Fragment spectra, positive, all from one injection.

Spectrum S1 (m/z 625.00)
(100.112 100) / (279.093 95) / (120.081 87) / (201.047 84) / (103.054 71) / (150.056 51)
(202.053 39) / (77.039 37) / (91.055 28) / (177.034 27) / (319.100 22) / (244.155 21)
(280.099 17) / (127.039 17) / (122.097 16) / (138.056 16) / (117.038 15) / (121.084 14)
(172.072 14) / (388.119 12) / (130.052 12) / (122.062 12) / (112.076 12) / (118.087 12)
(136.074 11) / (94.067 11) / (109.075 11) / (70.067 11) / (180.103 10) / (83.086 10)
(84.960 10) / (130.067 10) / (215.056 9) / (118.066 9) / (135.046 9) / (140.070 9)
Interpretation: Likely inorganic or metal-containing ion. This scan alone may not settle the call. tR 80 s.

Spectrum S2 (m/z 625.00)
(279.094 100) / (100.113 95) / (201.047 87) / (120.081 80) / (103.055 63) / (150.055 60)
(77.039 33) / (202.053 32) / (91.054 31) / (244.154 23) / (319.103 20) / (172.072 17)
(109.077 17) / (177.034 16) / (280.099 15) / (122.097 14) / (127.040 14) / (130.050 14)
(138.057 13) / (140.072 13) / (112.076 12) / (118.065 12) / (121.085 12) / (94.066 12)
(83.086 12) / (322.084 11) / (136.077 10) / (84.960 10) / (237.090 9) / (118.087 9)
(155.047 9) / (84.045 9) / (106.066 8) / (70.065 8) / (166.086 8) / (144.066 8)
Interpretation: Likely inorganic or metal-containing ion. This scan alone may not settle the call. tR 80 s.

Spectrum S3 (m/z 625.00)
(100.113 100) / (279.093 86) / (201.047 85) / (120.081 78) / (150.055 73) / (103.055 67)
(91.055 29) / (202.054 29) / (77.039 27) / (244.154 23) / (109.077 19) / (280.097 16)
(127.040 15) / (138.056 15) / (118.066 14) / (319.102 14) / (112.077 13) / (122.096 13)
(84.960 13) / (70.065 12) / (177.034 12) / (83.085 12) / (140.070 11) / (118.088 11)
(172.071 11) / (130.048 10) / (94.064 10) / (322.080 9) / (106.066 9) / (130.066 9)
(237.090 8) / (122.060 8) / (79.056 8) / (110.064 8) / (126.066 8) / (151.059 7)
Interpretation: Likely inorganic or metal-containing ion. This scan alone may not settle the call. tR 80 s.

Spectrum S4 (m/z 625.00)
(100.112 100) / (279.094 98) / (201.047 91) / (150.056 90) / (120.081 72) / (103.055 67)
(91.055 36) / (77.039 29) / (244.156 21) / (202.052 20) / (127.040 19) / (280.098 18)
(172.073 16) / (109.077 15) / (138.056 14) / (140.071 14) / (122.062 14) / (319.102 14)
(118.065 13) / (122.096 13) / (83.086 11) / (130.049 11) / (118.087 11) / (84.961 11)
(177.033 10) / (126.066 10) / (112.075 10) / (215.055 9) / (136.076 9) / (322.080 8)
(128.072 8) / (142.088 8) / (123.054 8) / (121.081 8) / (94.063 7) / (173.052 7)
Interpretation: Likely inorganic or metal-containing ion. This scan alone may not settle the call. tR 81 s.

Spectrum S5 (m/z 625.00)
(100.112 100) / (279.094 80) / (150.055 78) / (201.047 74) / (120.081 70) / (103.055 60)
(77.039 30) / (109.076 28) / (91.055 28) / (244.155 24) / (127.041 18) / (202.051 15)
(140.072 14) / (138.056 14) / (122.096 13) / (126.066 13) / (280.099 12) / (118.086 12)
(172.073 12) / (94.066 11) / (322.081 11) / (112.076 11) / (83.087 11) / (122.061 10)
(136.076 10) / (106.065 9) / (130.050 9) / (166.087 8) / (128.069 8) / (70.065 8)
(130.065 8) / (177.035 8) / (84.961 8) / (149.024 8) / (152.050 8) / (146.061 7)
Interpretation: Likely inorganic or metal-containing ion. This scan alone may not settle the call. tR 81 s.

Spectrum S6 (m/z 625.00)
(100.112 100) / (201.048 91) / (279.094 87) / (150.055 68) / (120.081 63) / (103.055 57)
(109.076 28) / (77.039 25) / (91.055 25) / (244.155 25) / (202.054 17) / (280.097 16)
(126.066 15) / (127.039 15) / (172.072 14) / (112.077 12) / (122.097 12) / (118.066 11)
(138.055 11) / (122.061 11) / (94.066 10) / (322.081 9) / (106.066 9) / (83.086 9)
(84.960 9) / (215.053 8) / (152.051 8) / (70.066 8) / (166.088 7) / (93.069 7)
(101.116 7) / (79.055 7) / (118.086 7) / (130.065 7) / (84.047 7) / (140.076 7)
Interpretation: Likely inorganic or metal-containing ion. This scan alone may not settle the call. tR 81 s.

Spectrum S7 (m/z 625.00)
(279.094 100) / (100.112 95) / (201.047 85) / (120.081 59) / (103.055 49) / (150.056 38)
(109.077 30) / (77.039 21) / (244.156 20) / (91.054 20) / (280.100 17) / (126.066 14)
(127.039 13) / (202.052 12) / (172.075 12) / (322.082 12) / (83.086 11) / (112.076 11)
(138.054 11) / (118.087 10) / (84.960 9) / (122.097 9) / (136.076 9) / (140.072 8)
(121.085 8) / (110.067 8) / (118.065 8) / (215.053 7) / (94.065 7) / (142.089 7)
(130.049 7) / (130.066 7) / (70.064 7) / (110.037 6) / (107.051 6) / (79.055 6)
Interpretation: Likely inorganic or metal-containing ion. This scan alone may not settle the call. tR 81 s.

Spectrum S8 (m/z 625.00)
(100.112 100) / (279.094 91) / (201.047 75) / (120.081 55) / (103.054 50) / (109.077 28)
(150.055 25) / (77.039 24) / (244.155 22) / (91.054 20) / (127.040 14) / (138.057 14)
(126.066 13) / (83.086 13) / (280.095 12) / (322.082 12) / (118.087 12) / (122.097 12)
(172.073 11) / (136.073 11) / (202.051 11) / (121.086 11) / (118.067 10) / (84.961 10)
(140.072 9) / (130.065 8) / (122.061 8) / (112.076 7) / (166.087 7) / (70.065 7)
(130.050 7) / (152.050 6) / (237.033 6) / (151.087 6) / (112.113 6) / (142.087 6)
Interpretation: Likely inorganic or metal-containing ion. This scan alone may not settle the call. tR 82 s.

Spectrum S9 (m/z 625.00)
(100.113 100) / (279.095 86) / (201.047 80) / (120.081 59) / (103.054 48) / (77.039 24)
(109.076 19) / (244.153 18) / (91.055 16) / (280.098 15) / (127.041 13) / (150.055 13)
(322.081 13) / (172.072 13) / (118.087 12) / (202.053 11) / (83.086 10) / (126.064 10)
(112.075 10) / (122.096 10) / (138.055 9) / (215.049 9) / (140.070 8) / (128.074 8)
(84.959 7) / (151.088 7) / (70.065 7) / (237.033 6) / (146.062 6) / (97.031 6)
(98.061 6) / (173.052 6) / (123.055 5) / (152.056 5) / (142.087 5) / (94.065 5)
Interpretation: Likely inorganic or metal-containing ion. This scan alone may not settle the call. tR 82 s.

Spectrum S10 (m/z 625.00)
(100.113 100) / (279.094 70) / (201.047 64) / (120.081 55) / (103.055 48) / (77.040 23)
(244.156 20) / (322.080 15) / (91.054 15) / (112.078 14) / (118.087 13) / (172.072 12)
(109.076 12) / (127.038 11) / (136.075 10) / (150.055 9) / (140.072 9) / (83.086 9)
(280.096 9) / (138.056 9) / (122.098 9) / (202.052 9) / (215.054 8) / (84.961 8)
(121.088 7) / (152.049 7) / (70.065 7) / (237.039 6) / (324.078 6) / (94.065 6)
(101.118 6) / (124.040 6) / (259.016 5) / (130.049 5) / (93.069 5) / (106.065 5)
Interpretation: Likely inorganic or metal-containing ion. This scan alone may not settle the call. tR 82 s.

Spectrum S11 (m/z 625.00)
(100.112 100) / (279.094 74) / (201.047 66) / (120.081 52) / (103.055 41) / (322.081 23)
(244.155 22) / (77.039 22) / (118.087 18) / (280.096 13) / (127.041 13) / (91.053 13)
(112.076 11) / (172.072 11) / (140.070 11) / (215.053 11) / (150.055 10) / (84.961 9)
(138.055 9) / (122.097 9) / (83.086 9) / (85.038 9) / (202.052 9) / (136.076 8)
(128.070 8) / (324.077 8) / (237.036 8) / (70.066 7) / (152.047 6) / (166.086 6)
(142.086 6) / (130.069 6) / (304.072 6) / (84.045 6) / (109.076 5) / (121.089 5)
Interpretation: Likely inorganic or metal-containing ion. This scan alone may not settle the call. tR 82 s.

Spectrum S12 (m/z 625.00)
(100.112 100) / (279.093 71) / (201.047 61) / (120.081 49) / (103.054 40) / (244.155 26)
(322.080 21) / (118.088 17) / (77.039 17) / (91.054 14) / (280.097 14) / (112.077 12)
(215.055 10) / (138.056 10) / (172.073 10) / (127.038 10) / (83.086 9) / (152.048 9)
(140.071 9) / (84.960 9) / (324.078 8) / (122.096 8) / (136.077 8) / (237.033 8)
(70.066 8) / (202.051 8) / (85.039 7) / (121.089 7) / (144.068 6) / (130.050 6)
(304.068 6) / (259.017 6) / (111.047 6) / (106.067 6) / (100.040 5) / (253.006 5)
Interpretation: Likely inorganic or metal-containing ion. This scan alone may not settle the call. tR 83 s.

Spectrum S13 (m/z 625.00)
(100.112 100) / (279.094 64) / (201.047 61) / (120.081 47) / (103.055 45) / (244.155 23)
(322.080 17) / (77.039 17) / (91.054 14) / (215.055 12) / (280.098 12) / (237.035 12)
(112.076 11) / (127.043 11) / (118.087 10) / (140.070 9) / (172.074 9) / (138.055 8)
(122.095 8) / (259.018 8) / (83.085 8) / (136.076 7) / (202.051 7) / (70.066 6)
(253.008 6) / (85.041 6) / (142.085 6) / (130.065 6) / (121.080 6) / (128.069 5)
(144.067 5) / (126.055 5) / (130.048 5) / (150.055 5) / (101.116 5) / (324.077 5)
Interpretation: Likely inorganic or metal-containing ion. This scan alone may not settle the call. tR 83 s.

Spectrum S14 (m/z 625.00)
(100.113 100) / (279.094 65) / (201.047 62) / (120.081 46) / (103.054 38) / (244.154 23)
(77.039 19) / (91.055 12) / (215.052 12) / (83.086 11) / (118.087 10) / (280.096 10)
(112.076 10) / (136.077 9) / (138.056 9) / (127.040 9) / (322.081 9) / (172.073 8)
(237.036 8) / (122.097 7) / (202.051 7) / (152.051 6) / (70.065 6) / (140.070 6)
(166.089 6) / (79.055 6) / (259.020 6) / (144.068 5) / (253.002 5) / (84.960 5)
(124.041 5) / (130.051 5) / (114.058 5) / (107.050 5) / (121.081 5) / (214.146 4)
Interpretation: Likely inorganic or metal-containing ion. This scan alone may not settle the call. tR 84 s.

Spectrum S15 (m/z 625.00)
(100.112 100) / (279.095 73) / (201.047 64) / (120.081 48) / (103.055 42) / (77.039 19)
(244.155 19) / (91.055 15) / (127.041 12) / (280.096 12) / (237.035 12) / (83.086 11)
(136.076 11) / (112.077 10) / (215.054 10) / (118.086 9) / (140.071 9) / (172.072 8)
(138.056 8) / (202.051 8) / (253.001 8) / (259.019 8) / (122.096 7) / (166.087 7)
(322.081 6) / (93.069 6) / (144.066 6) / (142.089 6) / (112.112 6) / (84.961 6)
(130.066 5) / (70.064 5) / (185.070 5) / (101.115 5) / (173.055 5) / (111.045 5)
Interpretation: Likely inorganic or metal-containing ion. This scan alone may not settle the call. tR 84 s.

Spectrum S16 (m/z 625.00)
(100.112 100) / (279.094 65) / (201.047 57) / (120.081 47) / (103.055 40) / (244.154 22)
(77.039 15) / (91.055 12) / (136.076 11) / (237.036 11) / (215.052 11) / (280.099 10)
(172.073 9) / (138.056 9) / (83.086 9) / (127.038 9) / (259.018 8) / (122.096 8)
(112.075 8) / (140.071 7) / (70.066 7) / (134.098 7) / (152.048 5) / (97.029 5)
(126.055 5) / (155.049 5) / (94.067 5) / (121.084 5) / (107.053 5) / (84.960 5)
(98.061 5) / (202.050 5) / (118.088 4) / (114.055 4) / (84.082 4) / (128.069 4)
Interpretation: Likely inorganic or metal-containing ion. This scan alone may not settle the call. tR 84 s.

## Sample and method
Source given for the study: cover crops
Study design: Root exudates of 19 cover crop species grown hydroponically were profiled by LC-MS/MS in DIA mode. The design compares exudate chemistry across crop species, with three replicates per species plus QC, prep and water blanks.
Method: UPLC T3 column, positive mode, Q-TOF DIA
Material: root exudate
Setting: hydroponic
Project: CoverCrop RootExudates LCMS/MS DIA
MassIVE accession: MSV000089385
